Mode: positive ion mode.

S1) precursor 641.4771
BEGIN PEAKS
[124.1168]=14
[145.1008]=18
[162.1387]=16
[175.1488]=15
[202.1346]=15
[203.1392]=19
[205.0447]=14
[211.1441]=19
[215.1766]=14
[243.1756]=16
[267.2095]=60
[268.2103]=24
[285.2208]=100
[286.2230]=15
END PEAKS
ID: Ion formula C40H65O6+; adduct and structure open. Much of the strong signal is not assigned to this ion. It comes off at 297 s.

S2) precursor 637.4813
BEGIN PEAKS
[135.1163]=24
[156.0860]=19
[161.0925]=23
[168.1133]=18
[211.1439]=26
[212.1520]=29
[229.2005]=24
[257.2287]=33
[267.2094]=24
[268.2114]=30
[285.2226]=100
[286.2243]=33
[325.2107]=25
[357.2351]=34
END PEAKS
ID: Low-mass fragments fit 135.1163 C10H15+. It comes off at 369 s.

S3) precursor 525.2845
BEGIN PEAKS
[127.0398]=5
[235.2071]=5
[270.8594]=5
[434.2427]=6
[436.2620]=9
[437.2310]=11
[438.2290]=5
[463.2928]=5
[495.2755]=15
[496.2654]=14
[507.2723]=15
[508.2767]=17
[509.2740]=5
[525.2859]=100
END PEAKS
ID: Neutral losses: CH2O to 495.2755. Low-mass fragments fit 127.0398 C6H7O3+. It comes off at 370 s.

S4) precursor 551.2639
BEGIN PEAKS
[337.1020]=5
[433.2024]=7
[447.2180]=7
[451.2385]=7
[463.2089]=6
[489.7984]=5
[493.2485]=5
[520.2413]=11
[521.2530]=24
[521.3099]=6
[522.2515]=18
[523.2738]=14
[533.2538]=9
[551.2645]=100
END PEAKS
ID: Neutral losses: H2O to 533.2538, CH2O to 521.2530. It comes off at 403 s.

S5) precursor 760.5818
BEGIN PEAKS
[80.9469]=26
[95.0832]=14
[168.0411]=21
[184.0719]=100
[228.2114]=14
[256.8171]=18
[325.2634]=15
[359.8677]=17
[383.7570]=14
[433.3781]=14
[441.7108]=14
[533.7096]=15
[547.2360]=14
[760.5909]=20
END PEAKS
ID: Ion formula probably C42H83NO8P+. Much of the strong signal is not assigned to this ion. It comes off at 456 s.

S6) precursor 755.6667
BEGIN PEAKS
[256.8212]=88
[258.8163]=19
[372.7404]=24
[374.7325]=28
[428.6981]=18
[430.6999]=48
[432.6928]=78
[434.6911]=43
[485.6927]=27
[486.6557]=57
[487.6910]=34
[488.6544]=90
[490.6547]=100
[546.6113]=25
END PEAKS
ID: No confident match or formula. It comes off at 626 s.

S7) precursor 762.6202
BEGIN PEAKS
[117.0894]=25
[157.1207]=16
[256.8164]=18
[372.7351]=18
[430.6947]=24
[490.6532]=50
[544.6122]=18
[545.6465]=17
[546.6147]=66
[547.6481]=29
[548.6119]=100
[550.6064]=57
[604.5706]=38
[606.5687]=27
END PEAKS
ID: No annotation. It comes off at 715 s.

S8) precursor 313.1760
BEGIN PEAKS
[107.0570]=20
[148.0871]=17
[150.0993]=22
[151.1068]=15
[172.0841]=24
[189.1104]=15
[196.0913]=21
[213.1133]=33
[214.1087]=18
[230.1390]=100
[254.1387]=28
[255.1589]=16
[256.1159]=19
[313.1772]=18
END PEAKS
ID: No annotation. It comes off at 787 s.

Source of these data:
Organism listed for the study: Porites
Instrument: maXis
Study design: Metabolomics of coral and algal interface samples, with Porites coral listed as the organism. Blanks and pooled QC runs are included.
Method: maXis QTOF
Title: Coral Interface Metabolomics
Tags: Coral
Repository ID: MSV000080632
